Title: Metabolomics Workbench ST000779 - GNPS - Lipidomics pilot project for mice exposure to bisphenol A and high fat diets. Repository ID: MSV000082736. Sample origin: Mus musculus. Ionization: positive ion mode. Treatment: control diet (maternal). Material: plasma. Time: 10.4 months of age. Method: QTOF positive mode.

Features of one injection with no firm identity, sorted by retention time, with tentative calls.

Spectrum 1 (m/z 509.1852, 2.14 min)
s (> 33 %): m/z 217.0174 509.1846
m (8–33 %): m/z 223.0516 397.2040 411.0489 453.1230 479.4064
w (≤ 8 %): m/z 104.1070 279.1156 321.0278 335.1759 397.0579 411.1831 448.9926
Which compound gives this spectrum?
Mass differences fit C4H8 to 453.1230. Fragments with one fitting formula: 104.1070 C5H14NO+.

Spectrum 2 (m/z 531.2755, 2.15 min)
s (> 33 %): m/z 531.2750 [C33H39O6+ precursor]
m (8–33 %): m/z 119.0860 [C9H11+] 133.0648 [C9H9O+] 397.2017 [C24H29O5+]
w (≤ 8 %): m/z 235.1485 [C18H19+] 243.1020 [C15H15O3+] 261.1126 [C15H17O4+] 263.1281 [C15H19O4+] 279.1221 [C15H19O5+] 307.1171 [C16H19O6+] 411.1820 [C24H27O6+] 453.1253 509.1877 509.3787
Best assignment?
Tentative composition C33H39O6+. This ion alone may not settle the call.

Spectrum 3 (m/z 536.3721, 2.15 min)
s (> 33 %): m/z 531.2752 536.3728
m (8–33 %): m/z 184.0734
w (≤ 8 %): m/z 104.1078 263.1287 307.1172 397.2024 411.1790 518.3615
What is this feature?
The ion is C27H55NO7P+. Much of the strong signal is not assigned to this ion.

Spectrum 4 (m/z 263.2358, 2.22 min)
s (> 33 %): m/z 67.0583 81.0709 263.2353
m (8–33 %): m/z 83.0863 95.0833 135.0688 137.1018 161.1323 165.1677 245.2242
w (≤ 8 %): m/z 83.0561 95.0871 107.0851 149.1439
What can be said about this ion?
Fragments with one fitting formula: 161.1323 C12H17+, 107.0851 C8H11+, 83.0863 C6H11+.

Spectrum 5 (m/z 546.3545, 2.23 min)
s (> 33 %): m/z 487.2814 [C23H45NaO7P+] 546.3547 [C26H54NNaO7P+ precursor]
m (8–33 %): m/z 341.3064 [C21H41O3+]
w (≤ 8 %): m/z 146.9822 [C2H5NaO4P+] 184.0743 524.3730 527.3816 544.6321
What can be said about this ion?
Probably LPC 18:0, C26H54NO7P, as [M+Na]+.

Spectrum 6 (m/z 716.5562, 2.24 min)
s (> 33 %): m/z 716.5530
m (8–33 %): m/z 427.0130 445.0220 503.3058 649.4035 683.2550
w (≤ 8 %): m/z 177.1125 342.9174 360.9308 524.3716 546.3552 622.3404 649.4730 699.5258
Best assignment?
Tentative composition C36H78NO12+. A better scan would help confirm this.

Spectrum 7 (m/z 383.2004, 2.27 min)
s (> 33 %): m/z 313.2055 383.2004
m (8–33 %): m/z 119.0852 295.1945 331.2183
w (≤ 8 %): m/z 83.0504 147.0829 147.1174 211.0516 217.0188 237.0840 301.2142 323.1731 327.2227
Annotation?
Fragments with one fitting formula: 147.1174 C11H15+, 119.0852 C9H11+.

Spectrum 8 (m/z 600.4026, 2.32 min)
s (> 33 %): m/z 184.0733 [C5H15NO4P+] 600.4037 [C32H59NO7P+ precursor]
m (8–33 %): m/z 420.1789 465.2337
w (≤ 8 %): m/z 465.3173 582.3932 [C32H57NO6P+]
Which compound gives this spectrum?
Tentative composition C32H59NO7P+.

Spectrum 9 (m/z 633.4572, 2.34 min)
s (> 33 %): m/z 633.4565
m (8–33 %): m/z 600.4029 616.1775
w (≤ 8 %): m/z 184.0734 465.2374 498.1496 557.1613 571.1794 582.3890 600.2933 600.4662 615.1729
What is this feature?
Tentative composition C32H66NaO10+. This ion alone may not settle the call.

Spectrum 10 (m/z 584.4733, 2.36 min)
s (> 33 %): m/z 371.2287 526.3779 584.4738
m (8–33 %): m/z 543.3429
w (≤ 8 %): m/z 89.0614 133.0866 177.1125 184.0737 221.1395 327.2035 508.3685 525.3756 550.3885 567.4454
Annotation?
Mass differences fit NH3 to 567.4454. Fragments with one fitting formula: 133.0866 C6H13O3+.

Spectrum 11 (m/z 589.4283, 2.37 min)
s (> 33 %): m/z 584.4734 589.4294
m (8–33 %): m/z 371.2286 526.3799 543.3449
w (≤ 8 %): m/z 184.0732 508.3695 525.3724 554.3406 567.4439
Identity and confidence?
The ion is C30H62NaO9+. This ion alone may not settle the call.

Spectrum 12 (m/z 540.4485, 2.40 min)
s (> 33 %): m/z 327.2028 [C14H31O8+] 540.4486 [C28H62NO8+ precursor]
m (8–33 %): m/z 523.4228 [C28H59O8+] 526.3784 528.3819
w (≤ 8 %): m/z 89.0611 133.0862 177.1121 184.0746 221.1400 239.1499 283.1756 508.3672 510.3701
What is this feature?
C28H62NO8+; most likely C28H58O8 as [M+NH4]+. No structure assigned. A better scan would help confirm this.
Candidates for C28H58O8 [M+NH4]+, with the chance of each: 30% CCCCCCCCCCCCCCOCCOCCOCCOCCOCCOCCOCCO; 4% CCCCCCCCCCCCC(C)OCCOCCOCCOCCOCCOCCOCCO (in silico); 66% none of these

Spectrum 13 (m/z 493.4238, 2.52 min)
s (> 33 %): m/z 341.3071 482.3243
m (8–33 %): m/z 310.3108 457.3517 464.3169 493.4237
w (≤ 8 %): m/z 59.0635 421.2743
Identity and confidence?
Tentative composition C26H57N2O6+. This ion alone may not settle the call. Much of the strong signal is not assigned to this ion.

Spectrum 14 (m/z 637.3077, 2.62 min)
s (> 33 %): m/z 525.1803 [C25H35O8P2+] 581.2415 [C29H43O8P2+] 637.3047 [C33H51O8P2+ precursor]
m (8–33 %): m/z 337.0247 [C11H15O8P2+] 393.0874 [C15H23O8P2+] 469.1187 [C21H27O8P2+]
w (≤ 8 %): m/z 635.2942
What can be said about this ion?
Tentative composition C33H51O8P2+. This ion alone may not settle the call.

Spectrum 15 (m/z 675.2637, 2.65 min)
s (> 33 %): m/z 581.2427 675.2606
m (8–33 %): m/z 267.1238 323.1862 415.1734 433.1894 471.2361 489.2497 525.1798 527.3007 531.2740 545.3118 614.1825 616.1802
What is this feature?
Tentative composition C33H50KO8P2+. This ion alone may not settle the call.

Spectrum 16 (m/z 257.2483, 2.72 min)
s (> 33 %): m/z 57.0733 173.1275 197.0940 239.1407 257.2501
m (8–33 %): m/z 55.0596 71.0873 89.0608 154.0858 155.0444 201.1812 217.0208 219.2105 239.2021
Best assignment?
Tentative composition C16H33O2+. Much of the strong signal is not assigned to this ion.

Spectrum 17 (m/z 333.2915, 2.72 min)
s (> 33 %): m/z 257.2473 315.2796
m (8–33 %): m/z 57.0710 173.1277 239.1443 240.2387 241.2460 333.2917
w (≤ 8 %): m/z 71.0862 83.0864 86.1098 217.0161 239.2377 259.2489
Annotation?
Fragments with one fitting formula: 83.0864 C6H11+, 71.0862 C5H11+, 57.0710 C4H9+.

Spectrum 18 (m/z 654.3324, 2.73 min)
s (> 33 %): m/z 637.3071 [C33H51O8P2+]
m (8–33 %): m/z 217.0181 [C8H11O3P2+] 581.2430 [C29H43O8P2+] 654.3340 [C33H54NO8P2+ precursor]
w (≤ 8 %): m/z 525.1810 [C25H35O8P2+]
Best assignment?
[M+NH4]+ of C33H50O8P2; best candidate, uncertain: CC(C)(C)c1ccc(OP2(=O)OCC3(CO2)COP(=O)(Oc2ccc(C(C)(C)C)cc2C(C)(C)C)OC3)c(C(C)(C)C)c1.
Candidates for C33H50O8P2 [M+NH4]+, with the chance of each: 63% CC(C)(C)c1ccc(OP2(=O)OCC3(CO2)COP(=O)(Oc2ccc(C(C)(C)C)cc2C(C)(C)C)OC3)c(C(C)(C)C)c1; 37% none of these

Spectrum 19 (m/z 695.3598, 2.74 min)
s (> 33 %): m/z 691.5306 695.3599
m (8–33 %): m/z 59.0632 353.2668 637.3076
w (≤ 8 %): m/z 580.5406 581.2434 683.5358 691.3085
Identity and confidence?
Tentative composition C35H57N2O8P2+. This ion alone may not settle the call.

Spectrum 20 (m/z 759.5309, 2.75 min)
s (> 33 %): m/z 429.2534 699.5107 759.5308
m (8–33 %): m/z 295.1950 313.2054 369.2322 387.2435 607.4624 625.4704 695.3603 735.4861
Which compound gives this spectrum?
Mass differences fit C2H4O2 to 699.5107. Tentative formulas, best first: C40H76N2O9P+ (83% of fragment height).

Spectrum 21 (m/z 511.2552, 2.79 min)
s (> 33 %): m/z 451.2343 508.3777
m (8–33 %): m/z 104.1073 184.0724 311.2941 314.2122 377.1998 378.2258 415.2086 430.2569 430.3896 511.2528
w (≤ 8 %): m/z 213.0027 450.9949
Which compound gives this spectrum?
Tentative composition C26H39O10+. This spectrum alone may not be enough to confirm it.

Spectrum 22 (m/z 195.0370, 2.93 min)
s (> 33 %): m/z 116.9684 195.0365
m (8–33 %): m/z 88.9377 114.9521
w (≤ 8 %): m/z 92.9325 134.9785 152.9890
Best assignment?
Reads as inorganic or metal-containing ion.

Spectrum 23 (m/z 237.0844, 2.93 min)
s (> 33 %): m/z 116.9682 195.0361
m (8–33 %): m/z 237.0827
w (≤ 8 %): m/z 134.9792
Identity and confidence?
Likely calcium adduct ion: CaC8H21O3S+.

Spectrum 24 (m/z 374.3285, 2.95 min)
s (> 33 %): m/z 195.0361 247.2427 [C18H31+] 265.2534 [C18H33O+] 339.2899 [C21H39O3+] 357.3006 [C21H41O4+] 371.0552
m (8–33 %): m/z 283.2632 [C18H35O2+] 329.0091 374.3277 [C21H44NO4+ precursor]
w (≤ 8 %): m/z 135.1160 149.1328 [C11H17+] 268.9475 310.9952 371.3600
Annotation?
Probably MG 18:1, C21H40O4, as [M+NH4]+.

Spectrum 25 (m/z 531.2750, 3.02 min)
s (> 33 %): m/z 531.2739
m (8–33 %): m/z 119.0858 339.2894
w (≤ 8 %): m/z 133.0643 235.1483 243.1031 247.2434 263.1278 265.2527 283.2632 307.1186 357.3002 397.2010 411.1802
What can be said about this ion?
Fragments with one fitting formula: 119.0858 C9H11+. Tentative formulas, best first: C25H43N2O8S+ (91% of fragment height); C26H44O9P+ (91% of fragment height).

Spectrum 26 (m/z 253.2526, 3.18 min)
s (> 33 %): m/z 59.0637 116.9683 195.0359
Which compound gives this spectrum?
Tentative composition C17H33O+. May be an in-source fragment. Much of the strong signal is not assigned to this ion.

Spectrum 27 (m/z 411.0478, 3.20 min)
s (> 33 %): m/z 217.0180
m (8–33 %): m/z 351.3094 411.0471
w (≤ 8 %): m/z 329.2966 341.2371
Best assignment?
Tentative formulas, best first: C18H21BrClN2O2+ (45% of fragment height); C16H15N2O9S+ (45% of fragment height).

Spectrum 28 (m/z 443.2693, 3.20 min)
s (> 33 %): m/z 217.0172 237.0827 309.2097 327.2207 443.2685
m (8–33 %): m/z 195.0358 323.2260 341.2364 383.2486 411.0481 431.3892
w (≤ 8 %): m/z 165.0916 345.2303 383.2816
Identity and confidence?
Mass differences fit C2H4O2 to 383.2486. Tentative formulas, best first: C21H39N4O4S+ (78% of fragment height).

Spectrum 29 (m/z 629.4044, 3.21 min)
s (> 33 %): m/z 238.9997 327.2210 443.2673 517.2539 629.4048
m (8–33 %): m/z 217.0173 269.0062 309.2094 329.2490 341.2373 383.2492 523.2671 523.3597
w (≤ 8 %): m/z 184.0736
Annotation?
The ion is C35H58NaO8+. This ion alone may not settle the call.
